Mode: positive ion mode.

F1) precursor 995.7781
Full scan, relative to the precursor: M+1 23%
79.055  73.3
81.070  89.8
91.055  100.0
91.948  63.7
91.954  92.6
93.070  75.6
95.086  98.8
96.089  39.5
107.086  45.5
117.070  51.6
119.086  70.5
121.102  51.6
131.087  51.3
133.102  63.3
Best ion formula, uncertain: C64H103N2O6+. Another ion of the same compound would help confirm this. Elutes at 18.9 min. CE 27.5.
Assigned peaks: 79.055 C6H7+; 81.070 C6H9+; 91.055 C7H7+; 93.070 C7H9+; 95.086 C7H11+; 107.086 C8H11+; 117.070 C9H9+; 119.086 C9H11+; 121.102 C9H13+; 131.087 C10H11+; 133.102 C10H13+

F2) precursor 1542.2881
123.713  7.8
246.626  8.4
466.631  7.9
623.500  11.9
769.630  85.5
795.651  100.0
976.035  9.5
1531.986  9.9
Best ion formula, uncertain: C98H173O12+. Another ion of the same compound would help confirm this. Some main peaks are unassigned, so the spectrum may be mixed. Elutes at 18.9 min. CE 27.5.

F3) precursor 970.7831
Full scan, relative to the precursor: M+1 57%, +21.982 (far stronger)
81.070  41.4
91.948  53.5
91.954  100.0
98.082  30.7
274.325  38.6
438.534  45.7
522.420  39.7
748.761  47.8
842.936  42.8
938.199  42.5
Best ion formula, uncertain: C63H104NO6+. A better scan would help confirm this. Some main peaks are unassigned, so the spectrum may be mixed. Elutes at 18.9 min. CE 27.5.

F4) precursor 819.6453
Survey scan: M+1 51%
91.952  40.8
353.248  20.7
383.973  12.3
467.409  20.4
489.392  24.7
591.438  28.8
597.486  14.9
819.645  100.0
Best ion formula, uncertain: C51H88NaO6+. Another ion of the same compound would help confirm this. Elutes at 18.9 min. CE 27.5.
Assigned peaks: 591.438 C37H60NaO4+; 819.645 C51H88NaO6+ precursor

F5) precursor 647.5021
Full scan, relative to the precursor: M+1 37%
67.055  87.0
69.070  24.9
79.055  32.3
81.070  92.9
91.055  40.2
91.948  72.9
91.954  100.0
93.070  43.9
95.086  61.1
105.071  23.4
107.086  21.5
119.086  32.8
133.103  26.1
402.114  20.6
Best ion formula, uncertain: C43H67O4+. A better scan would help confirm this. Elutes at 18.9 min. CE 27.5.
Assigned peaks: 67.055 C5H7+; 69.070 C5H9+; 79.055 C6H7+; 81.070 C6H9+; 91.055 C7H7+; 93.070 C7H9+; 95.086 C7H11+; 105.071 C8H9+; 107.086 C8H11+; 119.086 C9H11+

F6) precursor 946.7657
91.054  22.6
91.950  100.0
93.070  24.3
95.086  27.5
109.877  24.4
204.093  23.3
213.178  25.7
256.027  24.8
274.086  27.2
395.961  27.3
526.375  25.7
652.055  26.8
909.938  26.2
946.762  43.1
By mass alone: 95.086 C7H11+, 93.070 C7H9+, 91.054 C7H7+. Possible markers: 91.054 (benzyl or tropylium). Elutes at 18.9 min. CE 27.5.

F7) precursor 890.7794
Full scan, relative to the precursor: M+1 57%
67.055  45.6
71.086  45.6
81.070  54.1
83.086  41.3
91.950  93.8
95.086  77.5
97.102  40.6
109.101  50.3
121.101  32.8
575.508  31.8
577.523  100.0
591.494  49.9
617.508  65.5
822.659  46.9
Best ion formula, uncertain: C55H104NO7+. Elutes at 18.9 min. CE 27.5.
Assigned peaks: 67.055 C5H7+; 71.086 C5H11+; 81.070 C6H9+; 83.086 C6H11+; 95.086 C7H11+; 97.102 C7H13+; 109.101 C8H13+; 121.101 C9H13+; 575.508 C37H67O4+; 577.523 C37H69O4+

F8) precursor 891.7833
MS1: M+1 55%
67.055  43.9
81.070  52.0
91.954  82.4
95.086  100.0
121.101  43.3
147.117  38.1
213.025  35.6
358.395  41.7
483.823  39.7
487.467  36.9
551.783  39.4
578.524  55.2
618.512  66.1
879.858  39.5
Composition C55H104NO7+; not identified further. What was isolated is the M+1 isotope of that ion. Elutes at 19.0 min. CE 27.5.

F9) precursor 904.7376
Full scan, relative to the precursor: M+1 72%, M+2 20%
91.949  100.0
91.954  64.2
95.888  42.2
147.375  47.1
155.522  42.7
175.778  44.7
Best ion formula, uncertain: C58H98NO6+. A better scan would help confirm this. Some main peaks are unassigned, so the spectrum may be mixed. Elutes at 19.0 min. CE 27.5.

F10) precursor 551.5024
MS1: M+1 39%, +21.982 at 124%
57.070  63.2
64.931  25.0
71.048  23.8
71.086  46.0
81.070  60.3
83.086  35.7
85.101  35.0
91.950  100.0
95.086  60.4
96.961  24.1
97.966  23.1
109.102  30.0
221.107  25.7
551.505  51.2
Composition C35H67O4+; not identified further. Class: Glycerolipids. A better scan would help confirm this. Elutes at 19.0 min. CE 27.5.
Assigned peaks: 57.070 C4H9+; 71.048 C4H7O+; 71.086 C5H11+; 81.070 C6H9+; 83.086 C6H11+; 85.101 C6H13+; 95.086 C7H11+; 109.102 C8H13+; 551.505 C35H67O4+ precursor

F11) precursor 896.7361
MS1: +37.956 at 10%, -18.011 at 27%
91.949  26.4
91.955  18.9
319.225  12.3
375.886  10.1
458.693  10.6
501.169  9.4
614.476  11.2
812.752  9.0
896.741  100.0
Best ion formula, uncertain: C55H100NaO7+. What was isolated is the M+1 isotope of that ion. Elutes at 19.0 min. CE 27.5.

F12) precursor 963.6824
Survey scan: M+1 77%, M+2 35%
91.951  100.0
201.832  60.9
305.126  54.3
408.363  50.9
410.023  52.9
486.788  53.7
Best ion formula, uncertain: C61H96KO6+. Another ion of the same compound would help confirm this. Some main peaks are unassigned, so the spectrum may be mixed. Elutes at 19.0 min. CE 27.5.

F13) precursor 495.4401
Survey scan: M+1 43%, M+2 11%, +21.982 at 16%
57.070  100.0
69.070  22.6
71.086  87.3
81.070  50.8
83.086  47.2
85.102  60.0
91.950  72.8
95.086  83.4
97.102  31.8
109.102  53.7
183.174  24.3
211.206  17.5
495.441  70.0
Best ion formula, uncertain: C31H59O4+. Elutes at 19.0 min. CE 27.5.
Assigned peaks: 57.070 C4H9+; 69.070 C5H9+; 71.086 C5H11+; 81.070 C6H9+; 83.086 C6H11+; 85.102 C6H13+; 95.086 C7H11+; 97.102 C7H13+; 109.102 C8H13+; 183.174 C12H23O+; 211.206 C14H27O+; 495.441 C31H59O4+ precursor

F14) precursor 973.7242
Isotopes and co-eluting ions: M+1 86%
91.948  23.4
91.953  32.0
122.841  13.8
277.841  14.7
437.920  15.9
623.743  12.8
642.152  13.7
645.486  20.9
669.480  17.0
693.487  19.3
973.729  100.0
Composition C63H98NaO6+; not identified further. Another ion of the same compound would help confirm this. Elutes at 19.0 min. CE 27.5.

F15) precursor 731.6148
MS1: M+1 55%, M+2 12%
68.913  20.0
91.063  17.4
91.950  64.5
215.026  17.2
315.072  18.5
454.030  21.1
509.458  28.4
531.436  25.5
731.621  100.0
Composition C44H84NaO6+; not identified further. A better scan would help confirm this. Some main peaks are unassigned, so the spectrum may be mixed. Elutes at 19.0 min. CE 27.5.

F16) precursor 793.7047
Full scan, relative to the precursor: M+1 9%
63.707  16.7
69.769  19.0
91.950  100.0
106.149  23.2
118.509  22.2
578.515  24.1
Best ion formula, uncertain: C48H93N2O6+. Another ion of the same compound would help confirm this. Some main peaks are unassigned, so the spectrum may be mixed. Elutes at 19.0 min. CE 27.5.

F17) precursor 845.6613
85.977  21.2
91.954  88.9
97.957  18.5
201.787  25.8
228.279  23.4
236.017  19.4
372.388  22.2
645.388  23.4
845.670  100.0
Best ion formula, uncertain: C53H90NaO6+. Another ion of the same compound would help confirm this. Some main peaks are unassigned, so the spectrum may be mixed. The spectrum may be mixed. Elutes at 19.0 min. CE 27.5.

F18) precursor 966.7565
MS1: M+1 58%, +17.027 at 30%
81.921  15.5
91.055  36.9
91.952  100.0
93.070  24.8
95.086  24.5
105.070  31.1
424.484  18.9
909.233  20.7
Best ion formula, uncertain: C63H100NO6+. Elutes at 19.0 min. CE 27.5.

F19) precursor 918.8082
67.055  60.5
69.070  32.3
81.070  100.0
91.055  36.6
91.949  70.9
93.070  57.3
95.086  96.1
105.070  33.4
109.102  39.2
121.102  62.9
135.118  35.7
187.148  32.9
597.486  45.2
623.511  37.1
By mass alone: 135.118 C10H15+, 121.102 C9H13+, 109.102 C8H13+, 105.070 C8H9+, 95.086 C7H11+, 93.070 C7H9+, 91.055 C7H7+, 81.070 C6H9+, 69.070 C5H9+, 67.055 C5H7+. Possible markers: 91.055 (benzyl or tropylium). The spectrum may be mixed. Elutes at 19.0 min. CE 27.5.

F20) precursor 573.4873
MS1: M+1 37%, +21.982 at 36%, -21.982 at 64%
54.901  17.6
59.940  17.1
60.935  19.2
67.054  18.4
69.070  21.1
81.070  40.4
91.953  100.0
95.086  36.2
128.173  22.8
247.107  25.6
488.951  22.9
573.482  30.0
Best ion formula, uncertain: C35H66NaO4+. Another ion of the same compound would help confirm this. Some main peaks are unassigned, so the spectrum may be mixed. Elutes at 19.0 min. CE 27.5.

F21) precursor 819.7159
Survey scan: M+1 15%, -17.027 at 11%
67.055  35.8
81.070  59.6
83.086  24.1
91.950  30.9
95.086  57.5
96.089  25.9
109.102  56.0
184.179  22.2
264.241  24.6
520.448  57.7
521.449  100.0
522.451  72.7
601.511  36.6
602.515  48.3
Best ion formula, uncertain: C50H95N2O6+. Another ion of the same compound would help confirm this. Elutes at 19.0 min. CE 27.5.
Assigned peaks: 67.055 C5H7+; 81.070 C6H9+; 83.086 C6H11+; 95.086 C7H11+; 109.102 C8H13+; 521.449 C32H59NO4+•; 522.451 C32H60NO4+; 601.511 C38H67NO4+•; 602.515 C38H68NO4+

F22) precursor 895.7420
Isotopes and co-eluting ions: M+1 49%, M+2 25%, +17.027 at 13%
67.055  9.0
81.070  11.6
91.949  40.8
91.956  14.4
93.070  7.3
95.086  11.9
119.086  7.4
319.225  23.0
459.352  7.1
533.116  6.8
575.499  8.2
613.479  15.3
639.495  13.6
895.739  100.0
Best ion formula, uncertain: C55H100NaO7+. Class: Glycerolipids. A better scan would help confirm this. Elutes at 19.0 min. CE 27.5.
Assigned peaks: 67.055 C5H7+; 81.070 C6H9+; 93.070 C7H9+; 95.086 C7H11+; 119.086 C9H11+; 319.225 C18H32NaO3+; 575.499 C35H68NaO4+; 613.479 C37H66NaO5+; 639.495 C39H68NaO5+; 895.739 C55H100NaO7+ precursor

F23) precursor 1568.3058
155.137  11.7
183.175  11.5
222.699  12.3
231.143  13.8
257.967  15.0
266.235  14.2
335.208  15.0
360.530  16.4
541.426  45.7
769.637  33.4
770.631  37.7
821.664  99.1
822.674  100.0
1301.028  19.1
Best ion formula, uncertain: C98H176NaO12+. Another ion of the same compound would help confirm this. Some main peaks are unassigned, so the spectrum may be mixed. Elutes at 19.0 min. CE 27.5.

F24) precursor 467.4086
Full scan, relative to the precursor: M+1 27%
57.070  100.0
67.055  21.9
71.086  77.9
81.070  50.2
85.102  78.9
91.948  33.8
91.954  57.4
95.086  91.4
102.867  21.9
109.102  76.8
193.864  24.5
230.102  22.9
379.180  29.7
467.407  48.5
Best ion formula, uncertain: C29H55O4+. Class: Glycerolipids. Elutes at 19.0 min. CE 27.5.
Assigned peaks: 57.070 C4H9+; 67.055 C5H7+; 71.086 C5H11+; 81.070 C6H9+; 85.102 C6H13+; 95.086 C7H11+; 109.102 C8H13+; 467.407 C29H55O4+ precursor

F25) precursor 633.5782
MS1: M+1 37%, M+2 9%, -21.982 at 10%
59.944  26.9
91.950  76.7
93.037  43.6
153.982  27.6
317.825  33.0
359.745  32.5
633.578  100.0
Likely inorganic or metal-containing ion. Elutes at 19.1 min. CE 27.5.

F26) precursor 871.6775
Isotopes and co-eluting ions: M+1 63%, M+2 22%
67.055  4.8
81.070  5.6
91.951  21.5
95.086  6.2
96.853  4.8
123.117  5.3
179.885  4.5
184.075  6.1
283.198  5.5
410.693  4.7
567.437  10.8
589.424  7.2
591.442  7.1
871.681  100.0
Composition C55H92NaO6+; not identified further. Elutes at 19.1 min. CE 27.5.

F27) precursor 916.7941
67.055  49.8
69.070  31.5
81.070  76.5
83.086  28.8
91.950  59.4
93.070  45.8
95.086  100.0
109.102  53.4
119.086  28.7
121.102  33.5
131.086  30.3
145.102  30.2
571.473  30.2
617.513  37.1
Best ion formula, uncertain: C57H106NO7+. The spectrum may be mixed. Elutes at 19.1 min. CE 27.5.
Assigned peaks: 67.055 C5H7+; 69.070 C5H9+; 81.070 C6H9+; 83.086 C6H11+; 93.070 C7H9+; 95.086 C7H11+; 109.102 C8H13+; 119.086 C9H11+; 121.102 C9H13+; 131.086 C10H11+; 145.102 C11H13+; 571.473 C37H63O4+; 617.513 C39H69O5+

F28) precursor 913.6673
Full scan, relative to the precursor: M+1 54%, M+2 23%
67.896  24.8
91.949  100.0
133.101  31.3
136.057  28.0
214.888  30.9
Best ion formula, uncertain: C57H94KO6+. Another ion of the same compound would help confirm this. Some main peaks are unassigned, so the spectrum may be mixed. Elutes at 19.1 min. CE 27.5.

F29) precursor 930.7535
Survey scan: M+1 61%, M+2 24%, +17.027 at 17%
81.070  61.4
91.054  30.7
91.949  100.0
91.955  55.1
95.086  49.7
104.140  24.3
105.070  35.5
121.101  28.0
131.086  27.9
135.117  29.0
Best ion formula, uncertain: C60H100NO6+. Elutes at 19.1 min. CE 27.5.
Assigned peaks: 81.070 C6H9+; 91.054 C7H7+; 95.086 C7H11+; 105.070 C8H9+; 121.101 C9H13+; 131.086 C10H11+; 135.117 C10H15+

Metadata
Acquired on: Thermo Q Exactive Orbitrap
Study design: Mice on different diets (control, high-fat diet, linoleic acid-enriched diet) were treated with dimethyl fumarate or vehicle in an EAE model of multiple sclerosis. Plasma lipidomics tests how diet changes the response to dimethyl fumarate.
Run type: pooled QC
Run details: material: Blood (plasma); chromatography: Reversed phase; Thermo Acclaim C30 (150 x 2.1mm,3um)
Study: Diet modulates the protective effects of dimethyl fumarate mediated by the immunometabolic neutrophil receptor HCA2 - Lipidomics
